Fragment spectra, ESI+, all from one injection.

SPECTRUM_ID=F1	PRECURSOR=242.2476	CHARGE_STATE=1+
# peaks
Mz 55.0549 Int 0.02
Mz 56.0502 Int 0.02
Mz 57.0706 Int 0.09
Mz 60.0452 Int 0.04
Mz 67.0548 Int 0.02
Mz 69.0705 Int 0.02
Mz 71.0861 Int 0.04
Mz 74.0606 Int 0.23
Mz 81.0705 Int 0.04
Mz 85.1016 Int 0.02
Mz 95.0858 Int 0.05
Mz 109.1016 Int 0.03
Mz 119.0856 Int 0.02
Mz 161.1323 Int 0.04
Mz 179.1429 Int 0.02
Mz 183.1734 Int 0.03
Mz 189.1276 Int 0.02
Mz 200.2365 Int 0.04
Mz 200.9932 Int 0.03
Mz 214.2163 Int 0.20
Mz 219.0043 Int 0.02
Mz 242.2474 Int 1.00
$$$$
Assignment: Likely formula C15H31NO ([M+H]+, ion C15H32NO+). RT 4.4 min.
Peak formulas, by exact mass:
- 55.0549: C4H7+
- 56.0502: C3H6N+
- 57.0706: C4H9+
- 60.0452: C2H6NO+
- 67.0548: C5H7+
- 69.0705: C5H9+
- 71.0861: C5H11+
- 74.0606: C3H8NO+
- 81.0705: C6H9+
- 85.1016: C6H13+
- 95.0858: C7H11+
- 109.1016: C8H13+
- 214.2163: C13H28NO+ loss of C2H4
- 242.2474: C15H32NO+ precursor

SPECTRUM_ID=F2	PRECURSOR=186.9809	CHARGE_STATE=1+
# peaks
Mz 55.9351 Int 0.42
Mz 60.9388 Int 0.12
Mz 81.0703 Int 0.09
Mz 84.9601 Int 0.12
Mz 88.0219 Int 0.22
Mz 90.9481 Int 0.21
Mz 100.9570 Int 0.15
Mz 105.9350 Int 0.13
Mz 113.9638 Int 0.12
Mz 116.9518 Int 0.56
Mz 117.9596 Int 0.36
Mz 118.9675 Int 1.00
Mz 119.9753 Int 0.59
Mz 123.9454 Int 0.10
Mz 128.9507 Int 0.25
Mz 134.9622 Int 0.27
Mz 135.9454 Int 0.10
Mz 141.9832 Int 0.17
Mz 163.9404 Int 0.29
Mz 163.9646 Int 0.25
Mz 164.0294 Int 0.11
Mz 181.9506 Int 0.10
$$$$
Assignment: Reads as inorganic or metal-containing ion. RT 4.6 min.

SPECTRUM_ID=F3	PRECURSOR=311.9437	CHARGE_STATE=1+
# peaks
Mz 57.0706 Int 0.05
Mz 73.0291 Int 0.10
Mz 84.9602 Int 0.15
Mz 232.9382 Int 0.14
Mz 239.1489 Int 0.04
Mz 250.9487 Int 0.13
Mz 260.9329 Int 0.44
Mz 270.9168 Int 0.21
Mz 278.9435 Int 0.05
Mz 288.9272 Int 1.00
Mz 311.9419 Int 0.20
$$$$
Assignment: Reads as inorganic or metal-containing ion. RT 4.7 min.

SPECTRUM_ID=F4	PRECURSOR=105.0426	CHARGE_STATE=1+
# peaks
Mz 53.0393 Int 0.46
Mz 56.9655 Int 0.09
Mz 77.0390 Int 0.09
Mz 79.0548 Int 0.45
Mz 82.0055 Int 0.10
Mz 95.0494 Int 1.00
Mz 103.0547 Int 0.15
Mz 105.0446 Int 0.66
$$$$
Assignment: Low-mass fragments fit 53.0393 C4H5+. No formula scored well. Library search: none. RT 4.5 min.

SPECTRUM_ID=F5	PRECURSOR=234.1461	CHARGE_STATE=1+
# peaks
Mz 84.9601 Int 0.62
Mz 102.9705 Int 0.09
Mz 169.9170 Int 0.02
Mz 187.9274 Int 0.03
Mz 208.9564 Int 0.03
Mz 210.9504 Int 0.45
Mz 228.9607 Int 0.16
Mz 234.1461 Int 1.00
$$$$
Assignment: The ion is C12H21NNaO2+. This ion alone may not settle the call. Much of the strong signal is not assigned to this ion. RT 4.7 min.

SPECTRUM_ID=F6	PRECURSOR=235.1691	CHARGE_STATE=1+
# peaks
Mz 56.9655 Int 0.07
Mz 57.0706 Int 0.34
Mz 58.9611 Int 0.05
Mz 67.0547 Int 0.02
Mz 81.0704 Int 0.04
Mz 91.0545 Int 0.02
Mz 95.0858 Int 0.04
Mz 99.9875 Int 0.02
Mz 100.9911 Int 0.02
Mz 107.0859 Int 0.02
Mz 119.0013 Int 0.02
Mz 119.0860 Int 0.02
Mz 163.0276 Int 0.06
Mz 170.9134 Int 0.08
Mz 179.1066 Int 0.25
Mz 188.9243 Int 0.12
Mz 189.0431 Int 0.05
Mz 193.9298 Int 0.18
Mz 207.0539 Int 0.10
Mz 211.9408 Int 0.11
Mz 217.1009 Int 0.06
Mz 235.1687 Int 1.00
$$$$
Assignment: Likely formula C15H22O2 ([M+H]+, ion C15H23O2+). RT 4.8 min.

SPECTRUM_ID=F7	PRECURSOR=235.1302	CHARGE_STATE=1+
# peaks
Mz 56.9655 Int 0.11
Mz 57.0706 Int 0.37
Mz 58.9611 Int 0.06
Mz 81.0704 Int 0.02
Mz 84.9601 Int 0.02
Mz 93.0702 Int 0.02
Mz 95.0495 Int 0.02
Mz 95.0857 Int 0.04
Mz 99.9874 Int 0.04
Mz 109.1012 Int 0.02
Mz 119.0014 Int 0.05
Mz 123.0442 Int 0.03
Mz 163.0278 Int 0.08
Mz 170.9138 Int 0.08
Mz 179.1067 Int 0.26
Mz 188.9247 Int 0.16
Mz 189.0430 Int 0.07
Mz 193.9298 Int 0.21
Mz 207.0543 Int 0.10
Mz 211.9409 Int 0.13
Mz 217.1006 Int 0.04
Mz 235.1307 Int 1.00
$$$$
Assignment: Ion formula probably C12H20NaO3+. This ion alone may not settle the call. RT 4.6 min.

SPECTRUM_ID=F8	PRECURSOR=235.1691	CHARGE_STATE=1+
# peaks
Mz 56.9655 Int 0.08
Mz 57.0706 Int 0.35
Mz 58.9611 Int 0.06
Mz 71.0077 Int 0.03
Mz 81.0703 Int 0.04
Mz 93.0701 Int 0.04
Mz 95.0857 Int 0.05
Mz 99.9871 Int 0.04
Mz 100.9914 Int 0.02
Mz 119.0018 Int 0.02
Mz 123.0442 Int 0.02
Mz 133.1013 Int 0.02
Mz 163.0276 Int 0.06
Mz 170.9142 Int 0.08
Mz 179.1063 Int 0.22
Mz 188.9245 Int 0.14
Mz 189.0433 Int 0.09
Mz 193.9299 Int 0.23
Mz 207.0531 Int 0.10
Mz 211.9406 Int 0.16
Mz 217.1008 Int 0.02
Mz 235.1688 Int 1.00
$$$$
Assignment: Likely formula C15H22O2 ([M+H]+, ion C15H23O2+). RT 4.4 min.

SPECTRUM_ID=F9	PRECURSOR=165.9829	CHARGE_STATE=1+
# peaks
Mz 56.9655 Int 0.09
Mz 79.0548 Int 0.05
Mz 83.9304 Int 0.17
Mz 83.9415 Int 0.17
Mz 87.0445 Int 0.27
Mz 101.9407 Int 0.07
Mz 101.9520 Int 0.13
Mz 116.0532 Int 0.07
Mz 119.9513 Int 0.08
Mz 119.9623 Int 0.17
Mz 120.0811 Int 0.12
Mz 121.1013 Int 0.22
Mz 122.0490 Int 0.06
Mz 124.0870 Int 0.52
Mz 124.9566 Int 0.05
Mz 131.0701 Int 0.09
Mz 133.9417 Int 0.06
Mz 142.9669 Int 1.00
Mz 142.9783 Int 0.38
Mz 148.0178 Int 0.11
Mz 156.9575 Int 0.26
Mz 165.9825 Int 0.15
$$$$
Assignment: No formula scored well. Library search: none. RT 4.3 min.

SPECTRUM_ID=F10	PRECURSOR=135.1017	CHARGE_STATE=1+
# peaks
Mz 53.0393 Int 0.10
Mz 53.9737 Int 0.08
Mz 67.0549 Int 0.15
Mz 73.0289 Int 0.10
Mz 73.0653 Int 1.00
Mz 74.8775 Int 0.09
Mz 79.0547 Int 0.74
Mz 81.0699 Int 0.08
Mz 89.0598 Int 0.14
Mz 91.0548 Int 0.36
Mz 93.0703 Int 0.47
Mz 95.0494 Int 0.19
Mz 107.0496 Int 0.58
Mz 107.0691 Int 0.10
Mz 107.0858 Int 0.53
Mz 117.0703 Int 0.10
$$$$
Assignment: Likely 2-(2-Ethoxyethoxy)ethanol, CCOCCOCCO (C6H14O3, [M+H]+). RT 4.7 min.

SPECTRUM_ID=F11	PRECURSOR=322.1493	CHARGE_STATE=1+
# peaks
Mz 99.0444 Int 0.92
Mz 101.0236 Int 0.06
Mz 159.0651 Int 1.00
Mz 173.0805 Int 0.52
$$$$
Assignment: Formula candidates: C13H24NO8+ (score 0.87, explains 76%). Under C13H24NO8+: assigned ions: 173.0805 C8H13O4+, 159.0651 C7H11O4+, 101.0236 C4H5O3+, 99.0444 C5H7O2+. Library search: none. RT 4.7 min.

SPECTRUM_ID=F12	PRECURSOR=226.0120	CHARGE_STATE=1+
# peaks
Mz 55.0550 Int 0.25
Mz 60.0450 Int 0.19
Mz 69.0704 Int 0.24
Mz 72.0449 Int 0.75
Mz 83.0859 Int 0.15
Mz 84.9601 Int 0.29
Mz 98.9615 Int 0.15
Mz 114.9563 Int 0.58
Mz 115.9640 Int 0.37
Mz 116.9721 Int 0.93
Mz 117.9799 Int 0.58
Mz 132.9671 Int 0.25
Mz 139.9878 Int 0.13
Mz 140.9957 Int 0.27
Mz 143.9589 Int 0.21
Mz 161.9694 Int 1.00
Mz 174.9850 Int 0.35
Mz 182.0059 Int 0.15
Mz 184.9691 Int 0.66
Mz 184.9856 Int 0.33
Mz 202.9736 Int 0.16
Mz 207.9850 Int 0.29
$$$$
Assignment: Reads as inorganic or metal-containing ion. RT 4.7 min.

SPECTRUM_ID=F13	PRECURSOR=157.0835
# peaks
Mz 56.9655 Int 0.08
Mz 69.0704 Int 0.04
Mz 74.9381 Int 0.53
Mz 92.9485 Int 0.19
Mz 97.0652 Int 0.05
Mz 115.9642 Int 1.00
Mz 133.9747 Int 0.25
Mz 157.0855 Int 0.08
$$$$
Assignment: The ion is C6H14NaO3+. This ion alone may not settle the call. Much of the strong signal is not assigned to this ion. RT 4.5 min.

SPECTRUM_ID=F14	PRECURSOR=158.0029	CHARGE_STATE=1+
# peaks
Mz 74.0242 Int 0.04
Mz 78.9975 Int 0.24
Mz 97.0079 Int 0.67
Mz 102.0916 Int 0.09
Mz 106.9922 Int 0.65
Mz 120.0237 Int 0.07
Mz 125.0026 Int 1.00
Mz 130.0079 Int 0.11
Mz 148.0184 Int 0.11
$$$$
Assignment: Mass differences fit CO to 130.0079. No formula scored well. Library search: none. RT 4.7 min.

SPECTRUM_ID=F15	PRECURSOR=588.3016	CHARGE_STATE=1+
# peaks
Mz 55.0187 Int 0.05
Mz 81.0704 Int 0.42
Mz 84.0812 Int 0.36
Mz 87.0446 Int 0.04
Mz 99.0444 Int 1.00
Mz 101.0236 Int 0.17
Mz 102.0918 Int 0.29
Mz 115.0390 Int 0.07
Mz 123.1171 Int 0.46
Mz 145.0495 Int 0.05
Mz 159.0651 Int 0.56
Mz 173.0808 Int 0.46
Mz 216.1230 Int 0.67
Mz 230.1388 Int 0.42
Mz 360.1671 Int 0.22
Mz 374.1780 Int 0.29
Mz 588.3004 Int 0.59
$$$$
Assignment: Ion formula probably C28H46NO12+. RT 4.5 min.
Peak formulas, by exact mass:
- 55.0187: C3H3O+
- 81.0704: C6H9+
- 84.0812: C5H10N+
- 87.0446: C4H7O2+
- 99.0444: C5H7O2+
- 101.0236: C4H5O3+
- 102.0918: C5H12NO+
- 115.0390: C5H7O3+
- 123.1171: C9H15+
- 145.0495: C6H9O4+
- 159.0651: C7H11O4+
- 173.0808: C8H13O4+
- 216.1230: C10H18NO4+
- 230.1388: C11H20NO4+
- 360.1671: C16H26NO8+
- 588.3004: C28H46NO12+ precursor
Chance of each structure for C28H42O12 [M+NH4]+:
- C=CC(=O)OCCOC(=O)C(=O)OC(C)(C)C(C)(C)CCOC(C)(C)C(=O)C(=O)OC(C)(C)CCOC(=O)C=C, p=0.13
- C=CC(=O)OCCCOCCC(COCCCOC(=O)C=C)(COCCOC(=O)C=C)COCCOC(=O)C=C, p=0.06
- something else, p=0.81

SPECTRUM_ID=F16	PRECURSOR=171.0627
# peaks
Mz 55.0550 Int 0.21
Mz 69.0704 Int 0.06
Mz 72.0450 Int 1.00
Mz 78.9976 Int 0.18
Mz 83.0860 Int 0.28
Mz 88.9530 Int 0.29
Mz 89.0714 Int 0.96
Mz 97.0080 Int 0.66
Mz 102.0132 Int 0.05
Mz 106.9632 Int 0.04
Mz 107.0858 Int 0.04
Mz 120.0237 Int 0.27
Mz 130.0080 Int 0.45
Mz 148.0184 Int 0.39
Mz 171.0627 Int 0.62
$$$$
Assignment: Ion formula probably C6H12NaO4+. This spectrum alone may not be enough to confirm it. Much of the strong signal is not assigned to this ion. RT 4.4 min.

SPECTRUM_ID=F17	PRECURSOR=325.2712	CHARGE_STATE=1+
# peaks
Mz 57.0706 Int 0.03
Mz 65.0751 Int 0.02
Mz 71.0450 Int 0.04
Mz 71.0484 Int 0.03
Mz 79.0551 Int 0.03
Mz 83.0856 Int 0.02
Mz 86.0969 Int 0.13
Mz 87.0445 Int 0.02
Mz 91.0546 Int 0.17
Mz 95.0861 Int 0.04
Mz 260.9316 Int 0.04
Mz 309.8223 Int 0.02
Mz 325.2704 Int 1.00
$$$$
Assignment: Low-mass fragments fit 95.0861 C7H11+, 91.0546 C7H7+, 87.0445 C4H7O2+, 86.0969 C5H12N+, 83.0856 C6H11+, 79.0551 C6H7+, 57.0706 C4H9+. No formula scored well. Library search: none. RT 4.6 min.

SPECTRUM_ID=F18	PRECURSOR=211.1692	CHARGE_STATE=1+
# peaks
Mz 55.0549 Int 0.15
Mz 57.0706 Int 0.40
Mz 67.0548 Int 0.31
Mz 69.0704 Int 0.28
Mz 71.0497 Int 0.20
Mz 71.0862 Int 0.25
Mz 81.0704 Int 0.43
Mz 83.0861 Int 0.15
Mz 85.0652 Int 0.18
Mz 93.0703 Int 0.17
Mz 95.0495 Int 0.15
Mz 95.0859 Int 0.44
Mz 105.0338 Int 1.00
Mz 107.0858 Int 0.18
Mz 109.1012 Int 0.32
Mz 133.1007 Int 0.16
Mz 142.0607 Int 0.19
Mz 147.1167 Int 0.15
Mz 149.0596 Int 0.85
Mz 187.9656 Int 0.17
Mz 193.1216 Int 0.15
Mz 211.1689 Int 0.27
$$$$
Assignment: Likely formula C13H22O2 ([M+H]+, ion C13H23O2+). RT 4.8 min.
Peak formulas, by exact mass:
- 55.0549: C4H7+
- 57.0706: C4H9+
- 67.0548: C5H7+
- 69.0704: C5H9+
- 71.0497: C4H7O+
- 71.0862: C5H11+
- 81.0704: C6H9+
- 83.0861: C6H11+
- 85.0652: C5H9O+
- 93.0703: C7H9+
- 95.0495: C6H7O+
- 95.0859: C7H11+
- 107.0858: C8H11+
- 109.1012: C8H13+
- 133.1007: C10H13+ loss of C3H10O2
- 147.1167: C11H15+ loss of C2H8O2
- 211.1689: C13H23O2+ precursor

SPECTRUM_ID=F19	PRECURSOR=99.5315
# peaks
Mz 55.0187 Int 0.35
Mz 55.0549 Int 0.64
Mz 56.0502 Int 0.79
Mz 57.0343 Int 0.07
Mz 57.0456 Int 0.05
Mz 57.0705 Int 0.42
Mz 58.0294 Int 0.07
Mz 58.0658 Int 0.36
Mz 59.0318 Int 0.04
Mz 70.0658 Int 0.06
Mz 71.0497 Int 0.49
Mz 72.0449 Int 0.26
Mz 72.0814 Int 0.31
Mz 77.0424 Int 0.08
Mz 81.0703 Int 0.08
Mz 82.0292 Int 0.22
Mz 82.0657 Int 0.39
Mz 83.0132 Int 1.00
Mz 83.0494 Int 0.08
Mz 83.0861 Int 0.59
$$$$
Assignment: No formula scored well. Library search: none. RT 4.6 min.

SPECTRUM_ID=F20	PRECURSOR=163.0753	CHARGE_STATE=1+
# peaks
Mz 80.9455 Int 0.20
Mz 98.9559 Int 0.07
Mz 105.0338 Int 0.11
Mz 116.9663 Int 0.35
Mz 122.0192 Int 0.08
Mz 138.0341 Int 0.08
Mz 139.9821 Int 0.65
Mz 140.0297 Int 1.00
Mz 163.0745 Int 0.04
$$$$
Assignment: Ion formula probably C10H11O2+. Much of the strong signal is not assigned to this ion. RT 4.6 min.

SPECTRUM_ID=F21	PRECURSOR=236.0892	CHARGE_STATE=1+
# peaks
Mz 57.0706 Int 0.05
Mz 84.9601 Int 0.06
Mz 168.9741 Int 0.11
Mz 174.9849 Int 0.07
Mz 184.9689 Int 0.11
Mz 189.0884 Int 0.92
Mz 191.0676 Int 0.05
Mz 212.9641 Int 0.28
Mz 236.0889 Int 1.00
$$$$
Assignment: Likely formula C10H15NO4 ([M+Na]+, ion C10H15NNaO4+). RT 4.3 min.

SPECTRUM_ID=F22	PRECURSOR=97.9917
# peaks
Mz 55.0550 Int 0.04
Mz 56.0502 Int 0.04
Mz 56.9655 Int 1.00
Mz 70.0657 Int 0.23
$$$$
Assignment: Reads as inorganic or metal-containing ion. RT 4.7 min.

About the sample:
MS platform: Q Exactive
Method: polar C18, positive mode, Q Exactive
Run type: blank
Title: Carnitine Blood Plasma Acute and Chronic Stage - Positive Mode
